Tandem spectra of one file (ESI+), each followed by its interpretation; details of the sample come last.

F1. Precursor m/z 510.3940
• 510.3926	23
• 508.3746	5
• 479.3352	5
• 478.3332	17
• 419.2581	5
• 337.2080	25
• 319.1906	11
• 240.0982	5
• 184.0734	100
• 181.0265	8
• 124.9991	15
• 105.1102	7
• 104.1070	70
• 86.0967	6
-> Ion formula C26H57NO6P+; adduct and structure open. Likely class: Glycerophospholipids. (p = 1.00). Observed at 7.5 min.
Assigned peaks: 510.3926 precursor; 337.2080 C16H34O5P+; 124.9991 C2H6O4P+; 104.1070 C5H14NO+; 86.0967 C5H12N+

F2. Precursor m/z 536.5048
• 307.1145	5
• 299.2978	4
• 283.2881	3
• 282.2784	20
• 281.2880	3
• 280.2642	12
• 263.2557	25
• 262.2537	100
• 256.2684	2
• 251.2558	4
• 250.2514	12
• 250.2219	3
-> A weak lead: Cer 34:2;O2, C34H65NO3, [M+H]+. (p = 0.53). Observed at 10.0 min.
Assigned peaks: 282.2784 C18H36NO+; 280.2642 C18H34NO+; 262.2537 C18H32N+; 250.2514 C17H32N+

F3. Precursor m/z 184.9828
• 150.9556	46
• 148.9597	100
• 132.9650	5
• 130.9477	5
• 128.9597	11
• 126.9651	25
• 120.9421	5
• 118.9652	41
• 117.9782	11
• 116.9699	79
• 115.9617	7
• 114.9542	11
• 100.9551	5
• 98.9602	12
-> Likely inorganic or metal-containing ion. (p = 0.80). Observed at 12.2 min.

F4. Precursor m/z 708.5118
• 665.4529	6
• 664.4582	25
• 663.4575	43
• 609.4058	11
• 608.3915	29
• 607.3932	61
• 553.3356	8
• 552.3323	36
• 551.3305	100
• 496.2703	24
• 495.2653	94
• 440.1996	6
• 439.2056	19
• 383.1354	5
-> Ranked ion formulas (unconfirmed): C37H75NO9P+, score 0.12. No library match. Observed at 10.7 min.

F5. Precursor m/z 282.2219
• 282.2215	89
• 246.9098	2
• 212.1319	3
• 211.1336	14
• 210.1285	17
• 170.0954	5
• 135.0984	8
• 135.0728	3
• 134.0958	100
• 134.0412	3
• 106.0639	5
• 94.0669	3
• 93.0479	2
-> Tentatively N-phenyl-4-(2,4,4-trimethylpentan-2-yl)aniline, CC(C)(C)CC(C)(C)c1ccc(Nc2ccccc2)cc1 (C20H27N, [M+H]+). (p = 0.57). Observed at 8.1 min.
Assigned peaks: 282.2215 precursor; 170.0954 C12H12N+; 134.0958 C9H12N+; 106.0639 C7H8N+
Chance of each structure for C20H27N [M+H]+: N-phenyl-4-(2,4,4-trimethylpentan-2-yl)aniline, CC(C)(C)CC(C)(C)c1ccc(Nc2ccccc2)cc1, p=0.57; DBDPA, CC(C)(C)c1ccc(Nc2ccc(C(C)(C)C)cc2)cc1, p=0.10; 4-(2-methylheptan-2-yl)-N-phenylaniline, CCCCCC(C)(C)c1ccc(Nc2ccccc2)cc1, p=0.06; not listed, p=0.27

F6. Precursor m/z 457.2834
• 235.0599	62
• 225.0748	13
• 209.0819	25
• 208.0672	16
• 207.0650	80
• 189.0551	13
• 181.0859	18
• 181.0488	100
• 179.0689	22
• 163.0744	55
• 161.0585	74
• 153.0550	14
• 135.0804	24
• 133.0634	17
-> Ion formula probably C24H41O8+. (p = 0.69). Observed at 7.0 min.
Assigned peaks: 235.0599 C12H11O5+; 225.0748 C11H13O5+; 207.0650 C11H11O4+; 189.0551 C11H9O3+; 181.0859 C10H13O3+; 181.0488 C9H9O4+; 179.0689 C10H11O3+; 163.0744 C10H11O2+; 161.0585 C10H9O2+; 153.0550 C8H9O3+; 135.0804 C9H11O+; 133.0634 C9H9O+

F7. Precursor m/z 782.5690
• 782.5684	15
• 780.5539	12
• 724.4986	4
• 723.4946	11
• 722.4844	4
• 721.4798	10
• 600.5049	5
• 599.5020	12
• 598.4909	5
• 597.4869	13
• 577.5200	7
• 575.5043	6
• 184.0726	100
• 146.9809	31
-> Ion formula probably C44H81NO8P+. Likely class: Glycerophospholipids. (p = 0.70). Observed at 8.3 min.
Assigned peaks: 782.5684 precursor; 723.4946 C41H72O8P+; 599.5020 C39H67O4+

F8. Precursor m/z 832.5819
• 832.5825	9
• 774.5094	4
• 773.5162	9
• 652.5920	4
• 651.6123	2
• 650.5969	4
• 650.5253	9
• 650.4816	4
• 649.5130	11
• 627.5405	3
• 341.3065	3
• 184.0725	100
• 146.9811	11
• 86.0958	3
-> Ion formula probably C46H84NNaO8P+. (p = 0.61). Observed at 9.8 min.

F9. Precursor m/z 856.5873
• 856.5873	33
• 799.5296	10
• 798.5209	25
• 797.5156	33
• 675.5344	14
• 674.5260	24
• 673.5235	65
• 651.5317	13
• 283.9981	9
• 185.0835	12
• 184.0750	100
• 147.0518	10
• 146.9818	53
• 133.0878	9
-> Ion formula probably C50H83NO8P+. (p = 0.59). Observed at 8.8 min.
Assigned peaks: 856.5873 precursor; 799.5296 C47H76O8P+; 184.0750 C12H10NO+; 146.9818 C4H4O4P+

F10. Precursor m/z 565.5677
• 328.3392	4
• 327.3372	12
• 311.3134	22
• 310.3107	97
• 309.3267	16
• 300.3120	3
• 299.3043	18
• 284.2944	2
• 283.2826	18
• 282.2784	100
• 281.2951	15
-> Likely N-[2-(hexadecanoylamino)ethyl]octadecanamide, CCCCCCCCCCCCCCCCCC(=O)NCCNC(=O)CCCCCCCCCCCCCCC or a close isomer (C36H72N2O2, [M+H]+). (p = 0.73). Observed at 9.3 min.
Assigned peaks: 327.3372 C20H43N2O+; 310.3107 C20H40NO+; 309.3267 C20H41N2+; 299.3043 C18H39N2O+; 282.2784 C18H36NO+; 281.2951 C18H37N2+
Chance of each structure for C36H72N2O2 [M+H]+: N-[2-(hexadecanoylamino)ethyl]octadecanamide, CCCCCCCCCCCCCCCCCC(=O)NCCNC(=O)CCCCCCCCCCCCCCC, p=0.73; not listed, p=0.27

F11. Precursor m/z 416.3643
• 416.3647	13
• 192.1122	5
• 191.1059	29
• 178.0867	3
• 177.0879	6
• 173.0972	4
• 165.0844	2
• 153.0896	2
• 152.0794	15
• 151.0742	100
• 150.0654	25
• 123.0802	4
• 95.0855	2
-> Ranked ion formulas (unconfirmed): C26H46N3O+, score 0.50. The first would be C26H45N3O as [M+H]+. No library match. Observed at 10.0 min.

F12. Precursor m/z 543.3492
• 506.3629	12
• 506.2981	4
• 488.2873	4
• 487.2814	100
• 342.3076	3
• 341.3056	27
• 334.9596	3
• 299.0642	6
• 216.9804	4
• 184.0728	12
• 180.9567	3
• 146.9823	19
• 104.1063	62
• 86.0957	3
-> Precursor loses C4H8 to 487.2814. Small ions: 104.1063 C5H14NO+. Possible markers: 104.1063 (choline). No formula scored well. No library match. Observed at 7.3 min.

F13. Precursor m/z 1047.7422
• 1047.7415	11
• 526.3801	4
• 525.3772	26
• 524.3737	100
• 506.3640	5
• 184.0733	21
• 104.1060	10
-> Ion formula C52H109N2O14P2+; adduct and structure open. Much of the strong signal is not assigned to this ion. Observed at 7.2 min.

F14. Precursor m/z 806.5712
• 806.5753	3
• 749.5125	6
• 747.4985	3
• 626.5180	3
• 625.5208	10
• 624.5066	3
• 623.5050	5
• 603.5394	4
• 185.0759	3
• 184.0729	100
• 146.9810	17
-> Likely formula C46H80NO8P ([M+H]+, ion C46H81NO8P+). (p = 0.89). Observed at 8.4 min.
Assigned peaks: 749.5125 C43H74O8P+; 146.9810 C4H4O4P+

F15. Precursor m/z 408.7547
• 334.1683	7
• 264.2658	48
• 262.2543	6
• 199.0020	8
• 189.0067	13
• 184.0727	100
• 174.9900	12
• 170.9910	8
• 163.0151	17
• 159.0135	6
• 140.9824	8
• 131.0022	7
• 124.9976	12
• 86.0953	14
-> Small ions: 86.0953 C5H12N+. No formula scored well. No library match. Observed at 8.7 min.

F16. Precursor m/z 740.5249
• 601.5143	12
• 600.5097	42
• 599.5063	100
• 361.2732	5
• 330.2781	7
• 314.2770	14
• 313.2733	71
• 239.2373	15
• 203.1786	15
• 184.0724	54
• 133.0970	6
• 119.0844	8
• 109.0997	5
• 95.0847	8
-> Ion formula C41H75NO8P+; adduct and structure open. (p = 0.98). Observed at 9.3 min.
Assigned peaks: 330.2781 C22H36NO+; 239.2373 C16H31O+; 203.1786 C15H23+; 119.0844 C9H11+; 109.0997 C8H13+; 95.0847 C7H11+

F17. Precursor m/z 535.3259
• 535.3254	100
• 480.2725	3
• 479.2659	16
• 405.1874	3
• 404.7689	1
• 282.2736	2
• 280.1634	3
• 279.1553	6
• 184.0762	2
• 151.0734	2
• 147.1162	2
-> Ion formula probably C28H48NaO8+. This ion alone may not settle the call. Observed at 8.5 min.

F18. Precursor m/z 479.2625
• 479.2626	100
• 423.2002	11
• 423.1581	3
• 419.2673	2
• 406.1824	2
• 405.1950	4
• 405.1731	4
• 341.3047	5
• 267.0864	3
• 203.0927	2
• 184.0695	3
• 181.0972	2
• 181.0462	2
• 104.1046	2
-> Ion formula probably C24H40NaO8+. This ion alone may not settle the call. Observed at 7.0 min.

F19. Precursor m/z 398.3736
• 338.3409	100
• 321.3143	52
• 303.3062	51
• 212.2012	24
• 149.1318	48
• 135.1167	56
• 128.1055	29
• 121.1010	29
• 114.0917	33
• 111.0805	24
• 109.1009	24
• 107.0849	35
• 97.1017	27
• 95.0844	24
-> Small ions: 149.1318 C11H17+, 135.1167 C10H15+, 121.1010 C9H13+, 109.1009 C8H13+, 97.1017 C7H13+. Ranked ion formulas (unconfirmed): C23H48N3O2+, score 0.23. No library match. Observed at 9.1 min.

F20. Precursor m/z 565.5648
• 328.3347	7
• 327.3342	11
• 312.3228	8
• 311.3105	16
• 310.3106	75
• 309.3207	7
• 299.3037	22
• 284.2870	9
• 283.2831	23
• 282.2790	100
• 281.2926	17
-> Likely N-[2-(hexadecanoylamino)ethyl]octadecanamide, CCCCCCCCCCCCCCCCCC(=O)NCCNC(=O)CCCCCCCCCCCCCCC or a close isomer (C36H72N2O2, [M+H]+). (p = 0.73). Observed at 9.9 min.
Assigned peaks: 327.3342 C20H43N2O+; 312.3228 C20H42NO+; 310.3106 C20H40NO+; 309.3207 C20H41N2+; 299.3037 C18H39N2O+; 282.2790 C18H36NO+; 281.2926 C18H37N2+
Chance of each structure for C36H72N2O2 [M+H]+: N-[2-(hexadecanoylamino)ethyl]octadecanamide, CCCCCCCCCCCCCCCCCC(=O)NCCNC(=O)CCCCCCCCCCCCCCC, p=0.73; not listed, p=0.27

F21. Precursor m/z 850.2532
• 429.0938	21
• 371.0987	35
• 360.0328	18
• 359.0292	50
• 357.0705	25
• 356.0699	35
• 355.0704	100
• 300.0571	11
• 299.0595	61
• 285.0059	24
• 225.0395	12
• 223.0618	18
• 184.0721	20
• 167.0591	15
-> Likely siloxane background ion. (p = 0.95). Observed at 10.0 min.

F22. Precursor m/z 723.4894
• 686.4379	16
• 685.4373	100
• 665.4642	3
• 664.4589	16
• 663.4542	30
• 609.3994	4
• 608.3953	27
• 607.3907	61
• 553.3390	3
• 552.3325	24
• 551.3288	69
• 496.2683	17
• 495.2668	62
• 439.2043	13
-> Ion formula probably C39H73NaO8P+. This ion alone may not settle the call. Much of the strong signal is not assigned to this ion. Observed at 10.7 min.

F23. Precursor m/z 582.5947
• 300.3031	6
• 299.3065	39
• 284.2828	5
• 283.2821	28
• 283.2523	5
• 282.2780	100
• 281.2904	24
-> Likely N-[2-(hexadecanoylamino)ethyl]octadecanamide, CCCCCCCCCCCCCCCCCC(=O)NCCNC(=O)CCCCCCCCCCCCCCC or a close isomer (C36H72N2O2, [M+NH4]+). (p = 0.70). Observed at 11.3 min.
Assigned peaks: 299.3065 C18H39N2O+; 282.2780 C18H36NO+; 281.2904 C18H37N2+
Chance of each structure for C36H72N2O2 [M+NH4]+: N-[2-(hexadecanoylamino)ethyl]octadecanamide, CCCCCCCCCCCCCCCCCC(=O)NCCNC(=O)CCCCCCCCCCCCCCC, p=0.70; not listed, p=0.30

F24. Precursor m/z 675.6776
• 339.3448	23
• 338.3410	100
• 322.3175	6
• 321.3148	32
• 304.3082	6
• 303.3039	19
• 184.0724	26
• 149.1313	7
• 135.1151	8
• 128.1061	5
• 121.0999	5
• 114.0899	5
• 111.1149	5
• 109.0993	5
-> Ion formula probably C44H87N2O2+. (p = 0.85). Observed at 9.1 min.
Assigned peaks: 338.3410 C22H44NO+; 321.3148 C22H41O+; 303.3039 C22H39+; 149.1313 C11H17+; 135.1151 C10H15+; 128.1061 C7H14NO+; 121.0999 C9H13+; 114.0899 C6H12NO+; 111.1149 C8H15+; 109.0993 C8H13+

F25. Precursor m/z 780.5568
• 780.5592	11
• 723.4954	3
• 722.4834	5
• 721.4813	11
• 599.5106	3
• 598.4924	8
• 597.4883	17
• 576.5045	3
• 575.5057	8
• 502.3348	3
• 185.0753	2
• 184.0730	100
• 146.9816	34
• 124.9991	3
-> Likely the lipid PC 36:5 (C44H78NO8P, [M+H]+). (p = 0.79). Observed at 7.4 min.
Assigned peaks: 721.4813 C41H70O8P+; 146.9816 C4H4O4P+

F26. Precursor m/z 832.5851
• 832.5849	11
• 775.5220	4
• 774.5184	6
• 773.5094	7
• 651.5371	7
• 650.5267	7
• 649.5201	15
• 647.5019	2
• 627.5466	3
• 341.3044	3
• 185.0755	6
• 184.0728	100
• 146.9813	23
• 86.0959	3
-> Ion formula probably C46H84NNaO8P+. (p = 0.61). Observed at 8.2 min.
Assigned peaks: 832.5849 precursor; 773.5094 C43H75NaO8P+

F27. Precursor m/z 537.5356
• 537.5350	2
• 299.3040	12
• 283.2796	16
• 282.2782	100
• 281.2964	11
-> [M+H]+ of C34H68N2O2; a weak lead is N-[2-(hexadecanoylamino)ethyl]hexadecanamide, CCCCCCCCCCCCCCCC(=O)NCCNC(=O)CCCCCCCCCCCCCCC or something close to it. Likely class: Fatty Acyls. (p = 0.68). Observed at 11.3 min.
Assigned peaks: 537.5350 precursor; 299.3040 C18H39N2O+; 282.2782 C18H36NO+
Chance of each structure for C34H68N2O2 [M+H]+: N-[2-(hexadecanoylamino)ethyl]hexadecanamide, CCCCCCCCCCCCCCCC(=O)NCCNC(=O)CCCCCCCCCCCCCCC, p=0.68; not listed, p=0.32

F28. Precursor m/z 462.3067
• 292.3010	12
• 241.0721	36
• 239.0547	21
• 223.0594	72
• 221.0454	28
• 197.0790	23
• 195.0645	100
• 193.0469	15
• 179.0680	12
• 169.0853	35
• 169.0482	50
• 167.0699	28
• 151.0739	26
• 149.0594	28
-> Ion formula probably C23H44NO8+. (p = 0.65). Observed at 6.9 min.
Assigned peaks: 239.0547 C11H11O6+; 223.0594 C11H11O5+; 197.0790 C10H13O4+; 195.0645 C10H11O4+; 193.0469 C10H9O4+; 179.0680 C10H11O3+; 169.0853 C9H13O3+; 169.0482 C8H9O4+; 167.0699 C9H11O3+; 151.0739 C9H11O2+; 149.0594 C9H9O2+

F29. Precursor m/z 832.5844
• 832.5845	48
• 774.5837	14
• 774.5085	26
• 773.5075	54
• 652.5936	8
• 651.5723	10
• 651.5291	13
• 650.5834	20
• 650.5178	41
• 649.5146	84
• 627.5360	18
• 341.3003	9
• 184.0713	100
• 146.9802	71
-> Ion formula probably C46H84NNaO8P+. Likely class: Glycerophospholipids. (p = 0.61). Observed at 12.2 min.
Assigned peaks: 832.5845 precursor; 773.5075 C43H75NaO8P+; 341.3003 C21H41O3+; 146.9802 C2H5NaO4P+

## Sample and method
Species: Homo sapiens
Instrument: maXis
Material: plasma
Study: S aureus infection biomarkers
Keywords: GNPS, Metabolomics, plasma, human
